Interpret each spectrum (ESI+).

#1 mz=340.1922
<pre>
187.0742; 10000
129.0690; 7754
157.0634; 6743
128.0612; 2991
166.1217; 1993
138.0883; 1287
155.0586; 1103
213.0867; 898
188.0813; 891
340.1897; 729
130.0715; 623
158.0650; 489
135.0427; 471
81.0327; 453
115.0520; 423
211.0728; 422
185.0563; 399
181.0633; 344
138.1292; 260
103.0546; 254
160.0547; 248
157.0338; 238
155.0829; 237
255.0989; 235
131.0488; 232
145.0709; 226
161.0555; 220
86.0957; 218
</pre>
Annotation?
Tentative composition C21H26NO3+. Observed at 3.7 min.
Peak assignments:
- 81.0327: C5H5O+
- 129.0690: C10H9+
- 135.0427: C8H7O2+
- 157.0634: C11H9O+ (loss of C10H17NO2)
- 166.1217: C10H16NO+ (loss of C11H10O2)
- 187.0742: C12H11O2+ (loss of C9H15NO)
- 340.1897: precursor

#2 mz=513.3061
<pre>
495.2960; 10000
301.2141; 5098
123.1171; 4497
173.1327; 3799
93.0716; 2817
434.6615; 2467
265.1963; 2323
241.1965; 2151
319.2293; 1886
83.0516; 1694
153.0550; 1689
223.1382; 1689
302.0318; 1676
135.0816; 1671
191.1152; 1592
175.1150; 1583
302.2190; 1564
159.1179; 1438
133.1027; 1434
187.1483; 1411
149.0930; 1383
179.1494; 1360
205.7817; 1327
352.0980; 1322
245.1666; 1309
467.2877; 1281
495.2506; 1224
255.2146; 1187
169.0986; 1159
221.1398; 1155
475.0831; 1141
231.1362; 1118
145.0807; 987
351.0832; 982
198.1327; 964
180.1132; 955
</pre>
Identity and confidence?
Tentative composition C27H45O9+. Observed at 2.6 min.
Peak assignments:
- 93.0716: C7H9+
- 123.1171: C9H15+
- 133.1027: C10H13+
- 135.0816: C9H11O+
- 153.0550: C8H9O3+
- 159.1179: C12H15+
- 173.1327: C13H17+
- 187.1483: C14H19+
- 221.1398: C10H21O5+
- 231.1362: C15H19O2+
- 241.1965: C18H25+
- 265.1963: C20H25+
- 301.2141: C20H29O2+
- 319.2293: C20H31O3+ (loss of C7H14O6)
- 495.2960: C27H43O8+ (loss of H2O)

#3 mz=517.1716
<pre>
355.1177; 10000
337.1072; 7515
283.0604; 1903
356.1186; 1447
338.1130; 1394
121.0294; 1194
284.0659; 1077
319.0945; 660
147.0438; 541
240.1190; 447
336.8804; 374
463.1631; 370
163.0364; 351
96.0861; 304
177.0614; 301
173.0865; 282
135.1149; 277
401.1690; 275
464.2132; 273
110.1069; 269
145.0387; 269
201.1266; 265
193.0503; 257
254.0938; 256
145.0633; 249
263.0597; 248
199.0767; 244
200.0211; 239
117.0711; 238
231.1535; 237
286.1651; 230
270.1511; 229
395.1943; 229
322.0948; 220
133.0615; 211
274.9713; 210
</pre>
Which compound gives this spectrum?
Tentative composition C26H29O11+. Observed at 2.5 min.
Peak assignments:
- 121.0294: C7H5O2+
- 147.0438: C9H7O2+
- 283.0604: C16H11O5+
- 319.0945: C20H15O4+ (loss of C6H14O7)
- 337.1072: C20H17O5+ (loss of C6H12O6)
- 355.1177: C20H19O6+ (loss of C6H10O5)

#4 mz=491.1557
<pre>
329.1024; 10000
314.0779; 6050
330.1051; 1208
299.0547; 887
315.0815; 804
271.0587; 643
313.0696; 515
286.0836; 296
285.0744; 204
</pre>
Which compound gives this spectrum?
C24H27O11+; most likely C24H26O11 as [M+H]+. No structure assigned. Likely class: Flavonoids. Observed at 2.8 min.
Peak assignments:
- 271.0587: C15H11O5+
- 299.0547: C16H11O6+ (loss of C8H16O5)
- 313.0696: C17H13O6+ (loss of C7H14O5)
- 329.1024: C18H17O6+ (loss of C6H10O5)

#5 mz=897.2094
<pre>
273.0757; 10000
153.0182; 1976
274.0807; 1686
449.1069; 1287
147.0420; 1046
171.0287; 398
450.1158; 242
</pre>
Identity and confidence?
Tentative composition C42H41O22+. Likely class: Flavonoids. Observed at 2.3 min.
Chance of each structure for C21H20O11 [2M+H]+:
- O=C1CC(c2ccc(O)cc2)Oc2cc(OC3OC(C(=O)O)C(O)C(O)C3O)cc(O)c21 (0.30)
- Naringenin 4'-O-glucuronide, O=C1CC(c2ccc(OC3OC(C(=O)O)C(O)C(O)C3O)cc2)Oc2cc(O)cc(O)c21 (0.13)
- other (0.57)
Peak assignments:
- 153.0182: C7H5O4+
- 273.0757: C15H13O5+

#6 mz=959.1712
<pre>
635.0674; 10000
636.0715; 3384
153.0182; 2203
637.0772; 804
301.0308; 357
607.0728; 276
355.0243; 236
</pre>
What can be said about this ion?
Tentative composition C40H40NaO26+. Another ion of the same compound would help confirm this. Observed at 1.8 min.
Peak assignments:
- 153.0182: C7H5O4+

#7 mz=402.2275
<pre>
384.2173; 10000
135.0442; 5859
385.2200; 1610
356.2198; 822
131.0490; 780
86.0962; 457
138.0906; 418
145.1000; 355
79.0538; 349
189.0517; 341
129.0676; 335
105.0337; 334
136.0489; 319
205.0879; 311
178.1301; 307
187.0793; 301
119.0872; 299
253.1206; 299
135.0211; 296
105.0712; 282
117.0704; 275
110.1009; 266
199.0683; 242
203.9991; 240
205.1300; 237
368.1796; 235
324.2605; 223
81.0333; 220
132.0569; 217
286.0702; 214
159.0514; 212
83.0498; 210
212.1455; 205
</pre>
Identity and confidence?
Tentative composition C23H32NO5+. Observed at 3.1 min.
Peak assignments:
- 86.0962: C5H12N+
- 131.0490: C9H7O+
- 135.0442: C8H7O2+
- 138.0906: C8H12NO+
- 356.2198: C22H30NO3+ (loss of CH2O2)
- 384.2173: C23H30NO4+ (loss of H2O)

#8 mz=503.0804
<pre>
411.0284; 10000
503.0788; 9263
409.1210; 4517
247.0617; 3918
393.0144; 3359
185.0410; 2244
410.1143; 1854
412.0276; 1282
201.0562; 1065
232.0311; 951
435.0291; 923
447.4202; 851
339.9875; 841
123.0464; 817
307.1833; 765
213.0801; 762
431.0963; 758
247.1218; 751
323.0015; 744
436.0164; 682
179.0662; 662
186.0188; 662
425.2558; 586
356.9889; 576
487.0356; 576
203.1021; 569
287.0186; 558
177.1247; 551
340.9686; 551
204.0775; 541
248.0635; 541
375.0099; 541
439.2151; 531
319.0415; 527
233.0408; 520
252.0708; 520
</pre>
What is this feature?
[M+Na]+ of C21H20O13; a weak lead is Myricetin-3-O-galactoside, O=c1c(OC2OC(CO)C(O)C(O)C2O)c(-c2cc(O)c(O)c(O)c2)oc2cc(O)cc(O)c12 or something close to it. Observed at 2.1 min.
Peak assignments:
- 179.0662: C8H12NaO3+
- 185.0410: C6H10NaO5+
- 201.0562: C12H9O3+
- 247.0617: C13H11O5+
- 411.0284: C18H12NaO10+ (loss of C3H8O3)
- 503.0788: precursor

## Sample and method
Instrument: Maxis II HD Bruker q-TOF
Run type: standard
Project: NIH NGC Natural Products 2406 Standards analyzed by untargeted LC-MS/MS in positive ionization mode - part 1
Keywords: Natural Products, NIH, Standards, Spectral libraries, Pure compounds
